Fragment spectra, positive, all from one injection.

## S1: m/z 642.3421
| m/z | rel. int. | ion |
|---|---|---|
| 133.086 | 9 |  |
| 135.080 | 60 | C9H11O+ |
| 173.096 | 7 | C12H13O+ |
| 184.074 | 19 | C9H12O4+• |
| 191.107 | 100 | C12H15O2+ |
| 281.209 | 7 |  |
| 325.862 | 7 |  |
| 436.954 | 7 |  |
| 530.187 | 7 |  |
| 586.249 | 10 |  |
Assignment: Ion formula probably C39H48NO7+. Class: Benzene and substituted derivatives. Confidence 0.67. tR 15.9 min.
Possible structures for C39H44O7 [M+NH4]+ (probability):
  CC(C)(c1ccc(OCC(O)COc2ccc(C(C)(C)c3ccc(OCC4CO4)cc3)cc2)cc1)c1ccc(OCC2CO2)cc1: 0.30
  CC1(Oc2ccc(C(C)(C)c3ccc(OCC(O)COc4ccc(C(C)(C)c5ccc(OCC6CO6)cc5)cc4)cc3)cc2)CO1: 0.04
  CC(C)(c1ccc(OCC(O)COc2ccc(C(C)(C)c3ccc(OC4CCO4)cc3)cc2)cc1)c1ccc(OCC2CO2)cc1: 0.04
  CC(C)(c1ccc(OCC(O)COc2ccc(C(C)(C)c3ccc(C(O)C4CO4)cc3)cc2)cc1)c1ccc(OCC2CO2)cc1: 0.03
  CCC(O)(Oc1ccc(C(C)(C)c2ccc(OCC3CO3)cc2)cc1)Oc1ccc(C(C)(C)c2ccc(OCC3CO3)cc2)cc1: 0.03
  not listed: 0.56

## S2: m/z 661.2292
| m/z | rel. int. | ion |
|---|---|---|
| 149.023 | 100 | C8H5O3+ |
| 193.050 | 64 | C10H9O4+ |
| 199.076 | 31 | C13H11O2+ |
| 217.086 | 30 | C13H13O3+ |
| 235.096 | 18 | C13H15O4+ |
| 341.065 | 25 | C18H13O7+ |
| 359.077 | 18 | C18H15O8+ |
| 401.123 | 25 | C21H21O8+ |
| 427.139 | 15 | C23H23O8+ |
| 661.227 | 17 | precursor |
Assignment: Ion formula probably C36H37O12+. Confidence 0.72. tR 16.0 min.
Possible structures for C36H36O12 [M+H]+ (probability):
  CC1(C)COC(=O)c2ccccc2C(=O)OCCOC(=O)c2ccccc2C(=O)OCC(C)(C)COC(=O)c2ccccc2C(=O)OC1 (in silico): 0.15
  not listed: 0.85

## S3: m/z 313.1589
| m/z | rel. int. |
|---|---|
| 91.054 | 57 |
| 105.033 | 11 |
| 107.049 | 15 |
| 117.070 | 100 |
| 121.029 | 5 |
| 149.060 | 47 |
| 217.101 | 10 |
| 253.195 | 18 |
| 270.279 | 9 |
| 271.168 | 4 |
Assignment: Fragments with one fitting formula: 117.070 C9H9+, 91.054 C7H7+. Possible markers: 91.054 (benzyl or tropylium). Candidate ion formulas, none certain: C20H22FO2+ 0.11. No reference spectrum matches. tR 16.0 min.

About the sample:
Source: Homo sapiens
Instrument: LTQ Orbitrap Velos
Study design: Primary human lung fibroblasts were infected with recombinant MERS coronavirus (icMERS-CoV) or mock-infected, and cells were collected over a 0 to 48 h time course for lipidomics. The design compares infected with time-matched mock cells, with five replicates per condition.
Sample metadata: time: 12 h; treatment: mock infection (no virus); material: primary lung fibroblasts; method: lipidomics LC-MS/MS, positive mode, HSS T3, LTQ Orbitrap Velos
Study: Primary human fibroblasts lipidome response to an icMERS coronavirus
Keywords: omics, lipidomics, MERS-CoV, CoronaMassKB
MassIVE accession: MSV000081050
